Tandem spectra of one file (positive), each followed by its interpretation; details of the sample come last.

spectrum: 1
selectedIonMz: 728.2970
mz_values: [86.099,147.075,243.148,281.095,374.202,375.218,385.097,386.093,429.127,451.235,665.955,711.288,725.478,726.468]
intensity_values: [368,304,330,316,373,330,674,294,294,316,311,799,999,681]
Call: Fragments with one fitting formula: 147.075 C5H11N2O3+. Retention 266 s.

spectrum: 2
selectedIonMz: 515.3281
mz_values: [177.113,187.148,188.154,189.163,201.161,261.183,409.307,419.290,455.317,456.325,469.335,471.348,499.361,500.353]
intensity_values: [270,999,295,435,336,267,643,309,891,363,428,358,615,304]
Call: Ranked ion formulas (unconfirmed): C31H48O4P+ (score 0.57, explains 81%). If C31H48O4P+: main product ions: 201.161 C15H21+, 189.163 C14H21+, 187.148 C14H19+. Retention 402 s.

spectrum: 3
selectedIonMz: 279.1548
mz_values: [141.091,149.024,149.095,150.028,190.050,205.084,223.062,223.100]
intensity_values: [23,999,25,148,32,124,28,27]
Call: Likely formula C16H22O4 ([M+H]+, ion C16H23O4+). Class: Benzene and substituted derivatives. (p = 0.99). Retention 380 s.
Possible structures for C16H22O4 [M+H]+ (probability): Dibutyl phthalate, CCCCOC(=O)c1ccccc1C(=O)OCCCC 0.12; none of these 0.88
Peak formulas, by exact mass: 149.024: C8H5O3+; 205.084: C12H13O3+ (loss of C4H10O)

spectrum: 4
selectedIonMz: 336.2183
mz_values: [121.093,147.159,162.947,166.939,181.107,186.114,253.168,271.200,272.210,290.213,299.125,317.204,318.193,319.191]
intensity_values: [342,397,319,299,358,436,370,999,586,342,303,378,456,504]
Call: Losses from the precursor: NH3 to 319.191, CH2O2 to 290.213. Fragments with one fitting formula: 147.159 C6H19N4+. Retention 262 s.

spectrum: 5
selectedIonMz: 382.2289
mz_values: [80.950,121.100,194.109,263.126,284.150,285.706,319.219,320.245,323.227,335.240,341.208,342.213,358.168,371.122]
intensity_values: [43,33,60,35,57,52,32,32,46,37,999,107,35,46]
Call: Ranked ion formulas (unconfirmed): C19H32N3O5+ (score 0.10, explains 63%). Retention 352 s.

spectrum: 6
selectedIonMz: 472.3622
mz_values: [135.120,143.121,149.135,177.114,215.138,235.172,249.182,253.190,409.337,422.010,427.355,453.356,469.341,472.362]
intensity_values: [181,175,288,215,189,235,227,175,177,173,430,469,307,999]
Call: No annotation. Retention 464 s.

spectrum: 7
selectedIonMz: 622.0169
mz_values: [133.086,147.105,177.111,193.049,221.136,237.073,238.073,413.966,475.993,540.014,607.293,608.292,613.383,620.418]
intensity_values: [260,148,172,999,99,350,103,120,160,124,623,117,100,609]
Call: No confident match or formula. Retention 215 s.

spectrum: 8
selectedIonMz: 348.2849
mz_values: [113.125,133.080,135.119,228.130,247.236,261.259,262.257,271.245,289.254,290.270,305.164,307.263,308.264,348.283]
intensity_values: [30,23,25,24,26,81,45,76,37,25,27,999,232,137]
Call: Best ion formula, uncertain: C22H38NO2+. Another ion of the same compound would help confirm this. (p = 0.51). Retention 463 s.
Peak formulas, by exact mass: 261.259: C19H33+ (loss of C3H5NO2); 271.245: C20H31+ (loss of C2H7NO2); 307.263: C20H35O2+ (loss of C2H3N)

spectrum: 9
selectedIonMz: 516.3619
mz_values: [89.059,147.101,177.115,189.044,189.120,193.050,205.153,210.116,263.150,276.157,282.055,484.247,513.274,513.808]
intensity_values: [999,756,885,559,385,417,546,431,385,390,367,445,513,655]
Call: Fragments with one fitting formula: 89.059 C4H9O2+. Retention 205 s.

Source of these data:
Organism: Homo sapiens
Acquired on: maXis
Preparation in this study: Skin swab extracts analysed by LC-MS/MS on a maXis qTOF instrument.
Material: skin swab extract
Dataset: skin swabs
